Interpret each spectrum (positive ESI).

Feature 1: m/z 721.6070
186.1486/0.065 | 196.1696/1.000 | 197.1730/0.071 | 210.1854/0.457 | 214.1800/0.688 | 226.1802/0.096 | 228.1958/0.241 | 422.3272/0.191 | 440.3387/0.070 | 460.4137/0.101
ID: No annotation. RT = 710 s

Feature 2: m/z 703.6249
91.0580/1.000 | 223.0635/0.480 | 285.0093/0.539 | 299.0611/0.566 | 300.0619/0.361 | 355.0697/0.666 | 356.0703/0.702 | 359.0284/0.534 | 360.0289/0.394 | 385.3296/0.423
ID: Unassigned. RT = 716 s

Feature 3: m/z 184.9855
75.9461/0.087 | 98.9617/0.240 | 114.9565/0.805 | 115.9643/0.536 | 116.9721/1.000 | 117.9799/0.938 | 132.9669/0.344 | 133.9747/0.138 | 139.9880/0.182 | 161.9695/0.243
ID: Likely inorganic or metal-containing ion. Confidence 0.80. RT = 730 s

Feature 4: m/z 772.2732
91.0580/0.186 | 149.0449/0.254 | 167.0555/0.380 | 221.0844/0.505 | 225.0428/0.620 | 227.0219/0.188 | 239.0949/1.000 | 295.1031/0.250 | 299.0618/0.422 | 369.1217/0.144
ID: Likely siloxane background ion. Confidence 0.95. RT = 735 s

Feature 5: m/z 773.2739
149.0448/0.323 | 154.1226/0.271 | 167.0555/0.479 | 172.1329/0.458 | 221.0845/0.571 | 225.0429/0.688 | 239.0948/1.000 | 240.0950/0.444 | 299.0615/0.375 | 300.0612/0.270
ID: Likely siloxane background ion. Confidence 0.95. RT = 735 s

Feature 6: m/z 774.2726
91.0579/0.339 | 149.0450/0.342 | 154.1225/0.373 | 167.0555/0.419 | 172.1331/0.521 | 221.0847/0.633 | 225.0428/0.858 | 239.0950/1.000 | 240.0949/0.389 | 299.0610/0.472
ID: Likely siloxane background ion. Confidence 0.95. RT = 736 s

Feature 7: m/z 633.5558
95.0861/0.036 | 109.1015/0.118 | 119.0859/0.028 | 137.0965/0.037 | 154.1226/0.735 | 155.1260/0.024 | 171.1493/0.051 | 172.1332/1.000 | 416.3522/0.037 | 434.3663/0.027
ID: Assigned ions: 172.1332 C9H18NO2+, 171.1493 C9H19N2O+, 154.1226 C9H16NO+, 109.1015 C8H13+. Ion formula probably C39H73N2O4+. Confidence 0.51. RT = 737 s

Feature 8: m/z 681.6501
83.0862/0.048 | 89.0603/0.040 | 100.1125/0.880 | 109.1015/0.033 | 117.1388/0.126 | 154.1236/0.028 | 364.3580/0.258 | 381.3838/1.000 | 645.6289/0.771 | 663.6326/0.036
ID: Composition C42H85N2O4+; not identified further. RT = 738 s

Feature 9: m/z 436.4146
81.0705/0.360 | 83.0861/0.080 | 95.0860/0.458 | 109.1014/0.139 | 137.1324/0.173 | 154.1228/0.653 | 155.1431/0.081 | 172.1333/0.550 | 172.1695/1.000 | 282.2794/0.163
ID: A weak lead: NAE 26:2, C28H53NO2, [M+H]+. Confidence 0.54. RT = 751 s

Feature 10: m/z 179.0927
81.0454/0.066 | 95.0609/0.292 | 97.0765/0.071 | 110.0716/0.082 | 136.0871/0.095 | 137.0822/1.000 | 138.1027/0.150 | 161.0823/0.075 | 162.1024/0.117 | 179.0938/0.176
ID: Losses from the precursor: C2H2O to 137.0822. C8H11N4O+; most likely C8H10N4O as [M+H]+. No structure assigned. Confidence 0.82. RT = 757 s

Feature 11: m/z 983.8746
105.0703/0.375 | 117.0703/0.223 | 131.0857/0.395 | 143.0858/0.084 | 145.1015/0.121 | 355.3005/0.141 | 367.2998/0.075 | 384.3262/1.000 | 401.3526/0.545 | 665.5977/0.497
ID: Fragments with one fitting formula: 145.1015 C11H13+, 143.0858 C11H11+, 131.0857 C10H11+, 117.0703 C9H9+, 105.0703 C8H9+. RT = 767 s

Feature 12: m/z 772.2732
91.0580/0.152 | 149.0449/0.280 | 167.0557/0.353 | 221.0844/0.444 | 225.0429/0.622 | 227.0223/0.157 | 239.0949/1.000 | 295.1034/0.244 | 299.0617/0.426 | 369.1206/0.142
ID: Likely siloxane background ion. Confidence 0.95. RT = 776 s

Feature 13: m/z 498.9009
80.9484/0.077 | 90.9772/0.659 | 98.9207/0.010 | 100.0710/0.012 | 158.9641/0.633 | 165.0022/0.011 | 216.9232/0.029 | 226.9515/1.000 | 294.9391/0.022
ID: Likely salt cluster ion: C7H3O10F6Na6+. Confidence 0.96. RT = 784 s

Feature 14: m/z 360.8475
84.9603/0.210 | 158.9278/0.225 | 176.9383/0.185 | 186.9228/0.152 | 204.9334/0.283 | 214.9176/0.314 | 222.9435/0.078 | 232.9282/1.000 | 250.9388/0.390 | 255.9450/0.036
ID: Likely inorganic or metal-containing ion. Confidence 0.80. RT = 792 s

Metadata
Source given for the study: environmental samples
Acquired on: Q Exactive
Preparation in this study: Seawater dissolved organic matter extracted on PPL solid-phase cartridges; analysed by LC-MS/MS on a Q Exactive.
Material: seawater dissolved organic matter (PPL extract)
Extract: PPL solid phase extraction
Setting: coastal survey (MBHUI)
Title: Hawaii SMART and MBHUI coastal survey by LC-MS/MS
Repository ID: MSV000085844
